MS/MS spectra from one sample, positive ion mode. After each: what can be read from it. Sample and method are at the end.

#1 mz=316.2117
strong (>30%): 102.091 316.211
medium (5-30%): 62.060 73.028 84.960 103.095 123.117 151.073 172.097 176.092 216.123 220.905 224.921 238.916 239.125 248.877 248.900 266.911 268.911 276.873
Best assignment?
C16H30NO5+; most likely C16H29NO5 as [M+H]+. No structure assigned. tR 1.4 min.
Structure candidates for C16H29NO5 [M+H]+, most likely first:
COC(=O)CCC(=O)OCCN1C(C)(C)CC(O)CC1(C)C: 29%
C=C(CC(=O)OC)OOCCN1C(C)(C)CC(O)CC1(C)C: 18%
something else: 53%
Assigned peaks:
316.211 C16H30NO5+ precursor
216.123 C10H18NO4+ (C6H12O lost)
176.092 C7H14NO4+ (C9H16O lost)
172.097 C8H14NO3+ (C8H16O2 lost)
123.117 C9H15+ (C7H15NO5 lost)
102.091 C5H12NO+
73.028 C3H5O2+
62.060 C2H8NO+

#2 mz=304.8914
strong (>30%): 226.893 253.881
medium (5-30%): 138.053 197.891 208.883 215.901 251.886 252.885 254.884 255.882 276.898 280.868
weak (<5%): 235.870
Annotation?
Reads as inorganic or metal-containing ion. tR 1.3 min.

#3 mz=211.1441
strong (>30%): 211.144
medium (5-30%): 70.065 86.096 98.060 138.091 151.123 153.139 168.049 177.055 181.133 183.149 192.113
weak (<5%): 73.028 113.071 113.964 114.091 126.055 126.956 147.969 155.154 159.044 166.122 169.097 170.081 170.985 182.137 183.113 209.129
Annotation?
[M+H]+ of C11H18N2O2; probably Cyclo(proline-leucine), CC(C)CC1NC(=O)C2CCCN2C1=O or a near isomer. Likely class: Carboxylic acids and derivatives. tR 1.4 min.
Structure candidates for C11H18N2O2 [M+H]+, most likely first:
Cyclo(proline-leucine), CC(C)CC1NC(=O)C2CCCN2C1=O: 77%
something else: 23%
Assigned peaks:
211.144 C11H19N2O2+ precursor
183.149 C10H19N2O+ (CO lost)
183.113 C9H15N2O2+ (C2H4 lost)
181.133 C10H17N2O+ (CH2O lost)
169.097 C8H13N2O2+ (C3H6 lost)
166.122 C10H16NO+ (CH3NO lost)
155.154 C9H19N2+ (C2O2 lost)
153.139 C9H17N2+ (C2H2O2 lost)
151.123 C9H15N2+ (C2H4O2 lost)
138.091 C8H12NO+ (C3H7NO lost)
126.055 C6H8NO2+ (C5H11N lost)
114.091 C6H12NO+ (C5H7NO lost)
113.071 C5H9N2O+ (C6H10O lost)
98.060 C5H8NO+ (C6H11NO lost)
86.096 C5H12N+ (C6H7NO2 lost)
73.028 C3H5O2+ (C8H14N2 lost)
70.065 C4H8N+ (C7H11NO2 lost)

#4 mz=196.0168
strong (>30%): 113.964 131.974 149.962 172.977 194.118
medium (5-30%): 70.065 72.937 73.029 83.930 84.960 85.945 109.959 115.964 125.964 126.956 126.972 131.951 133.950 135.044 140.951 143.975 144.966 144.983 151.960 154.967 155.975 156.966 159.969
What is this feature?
Reads as inorganic or metal-containing ion. tR 1.5 min.

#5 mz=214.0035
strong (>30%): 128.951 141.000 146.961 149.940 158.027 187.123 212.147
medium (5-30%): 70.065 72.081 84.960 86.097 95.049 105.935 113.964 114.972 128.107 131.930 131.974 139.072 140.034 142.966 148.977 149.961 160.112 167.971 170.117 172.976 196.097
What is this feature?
Reads as inorganic or metal-containing ion. tR 1.4 min.

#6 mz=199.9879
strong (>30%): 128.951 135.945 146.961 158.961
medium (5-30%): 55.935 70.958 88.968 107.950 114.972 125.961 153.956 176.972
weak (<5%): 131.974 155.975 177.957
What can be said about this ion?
Reads as inorganic or metal-containing ion. tR 1.4 min.

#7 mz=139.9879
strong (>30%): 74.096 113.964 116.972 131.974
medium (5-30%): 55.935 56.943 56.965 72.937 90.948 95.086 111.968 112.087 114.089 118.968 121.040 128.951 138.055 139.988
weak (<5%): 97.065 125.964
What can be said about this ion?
Reads as inorganic or metal-containing ion. tR 1.3 min.

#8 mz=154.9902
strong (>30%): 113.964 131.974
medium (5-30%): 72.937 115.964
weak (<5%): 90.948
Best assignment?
Reads as inorganic or metal-containing ion. tR 1.3 min.

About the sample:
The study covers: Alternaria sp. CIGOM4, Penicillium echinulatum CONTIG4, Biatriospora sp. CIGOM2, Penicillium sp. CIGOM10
Acquired on: Q Exactive Plus
Extract: methanol-chloroform 1:1, defatted with hexane
Material: fungal solid rice culture extract
Title: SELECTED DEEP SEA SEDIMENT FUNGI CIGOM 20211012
